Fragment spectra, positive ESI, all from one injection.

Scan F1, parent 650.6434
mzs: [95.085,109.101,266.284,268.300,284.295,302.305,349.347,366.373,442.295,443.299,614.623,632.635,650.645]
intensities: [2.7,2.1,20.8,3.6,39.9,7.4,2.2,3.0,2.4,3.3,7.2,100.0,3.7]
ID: A weak lead: Cer 42:1;O2, C42H83NO3, [M+H]+. Eluted at 24.7 min.
Peaks: m/z 266.284 C18H36N+; m/z 284.295 C18H38NO+; m/z 302.305 C18H40NO2+; m/z 614.623 C42H80NO+; m/z 632.635 C42H82NO2+; m/z 650.645 C42H84NO3+ (precursor)

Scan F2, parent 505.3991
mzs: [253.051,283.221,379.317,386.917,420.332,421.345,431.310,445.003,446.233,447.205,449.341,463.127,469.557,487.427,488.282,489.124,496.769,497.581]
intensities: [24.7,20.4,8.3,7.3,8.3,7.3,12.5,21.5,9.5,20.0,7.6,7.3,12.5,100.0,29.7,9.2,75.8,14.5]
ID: Tentative composition C30H53N2O4+. This scan alone may not settle the call. Eluted at 25.0 min.

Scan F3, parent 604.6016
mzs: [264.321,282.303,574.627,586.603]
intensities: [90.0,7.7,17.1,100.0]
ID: Tentative composition C40H78NO2+. This scan alone may not settle the call. Much of the strong signal is not assigned to this ion. Eluted at 24.4 min.

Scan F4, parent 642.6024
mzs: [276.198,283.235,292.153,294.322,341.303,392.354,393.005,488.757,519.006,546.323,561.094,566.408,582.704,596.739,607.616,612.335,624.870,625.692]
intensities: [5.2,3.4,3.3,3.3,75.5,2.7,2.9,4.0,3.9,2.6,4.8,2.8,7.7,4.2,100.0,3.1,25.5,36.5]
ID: Tentative composition C39H80NO5+. Eluted at 25.0 min.

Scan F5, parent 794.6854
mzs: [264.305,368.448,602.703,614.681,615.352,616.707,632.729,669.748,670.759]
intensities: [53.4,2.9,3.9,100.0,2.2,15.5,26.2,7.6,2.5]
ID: Tentative composition C48H92NO7+. This scan alone may not settle the call. Eluted at 24.5 min.

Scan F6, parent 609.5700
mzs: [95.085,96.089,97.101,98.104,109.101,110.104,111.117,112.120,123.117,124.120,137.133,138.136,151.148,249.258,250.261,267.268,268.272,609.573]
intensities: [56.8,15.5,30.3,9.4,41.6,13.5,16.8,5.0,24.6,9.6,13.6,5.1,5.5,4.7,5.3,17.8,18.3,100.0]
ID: Fragments with one fitting formula: 151.148 C11H19+, 137.133 C10H17+, 123.117 C9H15+, 111.117 C8H15+, 109.101 C8H13+, 97.101 C7H13+, 95.085 C7H11+. Ranked ion formulas (unconfirmed): C41H73N2O+ (62% of fragment height). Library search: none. Eluted at 25.0 min.

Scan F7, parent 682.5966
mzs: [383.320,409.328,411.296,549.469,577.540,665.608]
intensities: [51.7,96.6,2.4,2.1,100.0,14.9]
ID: Ion formula C41H80NO6+; adduct and structure open. This scan alone may not settle the call. Eluted at 24.7 min.

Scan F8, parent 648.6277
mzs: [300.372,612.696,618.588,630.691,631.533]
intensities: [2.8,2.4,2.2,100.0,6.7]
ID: Tentative composition C42H82NO3+. Much of the strong signal is not assigned to this ion. Eluted at 24.4 min.

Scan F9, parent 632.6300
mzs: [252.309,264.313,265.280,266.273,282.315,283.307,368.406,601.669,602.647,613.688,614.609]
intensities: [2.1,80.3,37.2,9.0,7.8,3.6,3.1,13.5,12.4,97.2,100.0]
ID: Likely inorganic or metal-containing ion. Eluted at 24.4 min.

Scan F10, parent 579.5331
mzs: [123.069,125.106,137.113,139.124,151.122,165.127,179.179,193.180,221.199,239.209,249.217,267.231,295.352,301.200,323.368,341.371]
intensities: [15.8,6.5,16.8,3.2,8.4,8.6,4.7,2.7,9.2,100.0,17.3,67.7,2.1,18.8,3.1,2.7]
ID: Tentative composition C37H71O4+. Eluted at 24.3 min.

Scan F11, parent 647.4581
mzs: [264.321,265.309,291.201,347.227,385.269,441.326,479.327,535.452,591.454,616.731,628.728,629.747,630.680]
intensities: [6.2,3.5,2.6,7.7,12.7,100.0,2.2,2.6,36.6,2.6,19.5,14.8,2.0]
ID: Ion C42H64O3P+, likely [M+H]+ of C42H63O3P; structure open. Class: Benzene and substituted derivatives. This scan alone may not settle the call. Eluted at 24.8 min.
Candidates for C42H63O3P [M+H]+, with the chance of each: Irgafos 168, CC(C)(C)c1ccc(OP(Oc2ccc(C(C)(C)C)cc2C(C)(C)C)Oc2ccc(C(C)(C)C)cc2C(C)(C)C)c(C(C)(C)C)c1 (0.38); tris(3,5-ditert-butylphenyl) phosphite, CC(C)(C)c1cc(OP(Oc2cc(C(C)(C)C)cc(C(C)(C)C)c2)Oc2cc(C(C)(C)C)cc(C(C)(C)C)c2)cc(C(C)(C)C)c1 (0.03); something else (0.59)

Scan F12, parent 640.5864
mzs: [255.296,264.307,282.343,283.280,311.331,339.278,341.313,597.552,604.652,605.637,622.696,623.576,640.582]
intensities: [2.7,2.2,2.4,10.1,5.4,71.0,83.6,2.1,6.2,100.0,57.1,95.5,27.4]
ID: Tentative composition C39H78NO5+. This scan alone may not settle the call. Much of the strong signal is not assigned to this ion. Eluted at 24.3 min.

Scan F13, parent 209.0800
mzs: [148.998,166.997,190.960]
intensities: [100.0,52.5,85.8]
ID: Tentative composition C11H13O4+. This scan alone may not settle the call. Much of the strong signal is not assigned to this ion. Eluted at 24.7 min.

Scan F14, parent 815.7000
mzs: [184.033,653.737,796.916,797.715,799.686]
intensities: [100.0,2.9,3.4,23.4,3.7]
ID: Tentative composition C47H96N2O6P+. This scan alone may not settle the call. Much of the strong signal is not assigned to this ion. Eluted at 24.6 min.

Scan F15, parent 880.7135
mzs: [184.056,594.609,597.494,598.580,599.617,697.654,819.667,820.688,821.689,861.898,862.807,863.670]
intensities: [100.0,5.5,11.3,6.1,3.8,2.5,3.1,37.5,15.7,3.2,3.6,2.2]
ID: Tentative composition C52H99NO7P+. This scan alone may not settle the call. Eluted at 24.7 min.

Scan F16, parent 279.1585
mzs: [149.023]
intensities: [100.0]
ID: Ion C16H23O4+, likely [M+H]+ of C16H22O4; structure open. Class: Benzene and substituted derivatives. Eluted at 24.6 min.
Candidates for C16H22O4 [M+H]+, with the chance of each: Dibutyl phthalate, CCCCOC(=O)c1ccccc1C(=O)OCCCC (0.29); Diisobutyl phthalate, CC(C)COC(=O)c1ccccc1C(=O)OCC(C)C (0.08); Octyl hydrogen phthalate, CCCCCCCCOC(=O)c1ccccc1C(=O)O (0.06); something else (0.57)
Peaks: m/z 149.023 C8H5O3+

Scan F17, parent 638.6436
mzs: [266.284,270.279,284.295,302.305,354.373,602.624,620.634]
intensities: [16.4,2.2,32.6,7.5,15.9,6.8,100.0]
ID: Probably Cer 41:0;O2, C41H83NO3, as [M+H]+. Eluted at 25.1 min.
Peaks: m/z 266.284 C18H36N+; m/z 284.295 C18H38NO+; m/z 302.305 C18H40NO2+; m/z 354.373 C23H48NO+; m/z 602.624 C41H80NO+; m/z 620.634 C41H82NO2+

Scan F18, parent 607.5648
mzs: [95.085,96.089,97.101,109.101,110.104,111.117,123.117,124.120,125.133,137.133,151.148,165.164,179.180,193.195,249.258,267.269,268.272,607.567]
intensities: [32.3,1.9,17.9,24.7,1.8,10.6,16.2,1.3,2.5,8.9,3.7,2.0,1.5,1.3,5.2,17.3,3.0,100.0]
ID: Ion formula C39H75O4+; adduct and structure open. Eluted at 24.9 min.
Peaks: m/z 95.085 C7H11+; m/z 97.101 C7H13+; m/z 109.101 C8H13+; m/z 111.117 C8H15+; m/z 123.117 C9H15+; m/z 125.133 C9H17+; m/z 137.133 C10H17+; m/z 151.148 C11H19+; m/z 165.164 C12H21+; m/z 179.180 C13H23+; m/z 193.195 C14H25+; m/z 249.258 C18H33+; m/z 267.269 C18H35O+; m/z 607.567 C39H75O4+ (precursor)

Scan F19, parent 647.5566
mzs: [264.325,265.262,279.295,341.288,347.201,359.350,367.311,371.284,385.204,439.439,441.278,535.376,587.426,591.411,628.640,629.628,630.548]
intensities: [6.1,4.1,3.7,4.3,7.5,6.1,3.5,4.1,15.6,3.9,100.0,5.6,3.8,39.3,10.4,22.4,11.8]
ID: Ion formula C39H76NaO5+; adduct and structure open. This scan alone may not settle the call. Eluted at 25.2 min.

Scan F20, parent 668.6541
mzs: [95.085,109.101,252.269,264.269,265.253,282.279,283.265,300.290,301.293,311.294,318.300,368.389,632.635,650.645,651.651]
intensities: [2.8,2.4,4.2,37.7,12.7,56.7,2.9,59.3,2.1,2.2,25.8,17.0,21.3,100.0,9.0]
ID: Probably Cer 42:0;O3, C42H85NO4, as [M+H]+. Eluted at 24.8 min.
Peaks: m/z 252.269 C17H34N+; m/z 264.269 C18H34N+; m/z 265.253 C18H33O+; m/z 282.279 C18H36NO+; m/z 300.290 C18H38NO2+; m/z 318.300 C18H40NO3+; m/z 368.389 C24H50NO+; m/z 632.635 C42H82NO2+; m/z 650.645 C42H84NO3+

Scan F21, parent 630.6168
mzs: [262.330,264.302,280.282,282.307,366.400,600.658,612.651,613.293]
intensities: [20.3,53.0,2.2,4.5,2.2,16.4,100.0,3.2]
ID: Ion formula C42H80NO2+; adduct and structure open. This scan alone may not settle the call. Much of the strong signal is not assigned to this ion. Eluted at 24.5 min.

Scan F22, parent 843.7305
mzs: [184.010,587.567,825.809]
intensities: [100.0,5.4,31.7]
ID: Tentative composition C49H100N2O6P+. This scan alone may not settle the call. Much of the strong signal is not assigned to this ion. Eluted at 25.0 min.

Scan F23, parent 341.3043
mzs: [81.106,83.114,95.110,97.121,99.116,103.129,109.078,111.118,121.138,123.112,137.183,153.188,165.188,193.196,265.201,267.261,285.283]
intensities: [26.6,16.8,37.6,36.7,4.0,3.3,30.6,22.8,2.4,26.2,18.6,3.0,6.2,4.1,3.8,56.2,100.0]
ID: Tentative composition C21H41O3+. This scan alone may not settle the call. Much of the strong signal is not assigned to this ion. Eluted at 25.0 min.

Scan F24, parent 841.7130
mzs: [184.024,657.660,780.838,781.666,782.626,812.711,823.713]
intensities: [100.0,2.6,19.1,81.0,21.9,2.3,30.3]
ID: Ion formula C49H98N2O6P+; adduct and structure open. This scan alone may not settle the call. Eluted at 24.3 min.

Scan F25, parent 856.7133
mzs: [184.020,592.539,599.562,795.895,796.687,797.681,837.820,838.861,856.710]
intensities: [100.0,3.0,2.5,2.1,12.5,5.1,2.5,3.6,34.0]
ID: Tentative composition C50H99NO7P+. This scan alone may not settle the call. Much of the strong signal is not assigned to this ion. Eluted at 24.7 min.

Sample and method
Acquired on: LTQ Velos ETD
Sample: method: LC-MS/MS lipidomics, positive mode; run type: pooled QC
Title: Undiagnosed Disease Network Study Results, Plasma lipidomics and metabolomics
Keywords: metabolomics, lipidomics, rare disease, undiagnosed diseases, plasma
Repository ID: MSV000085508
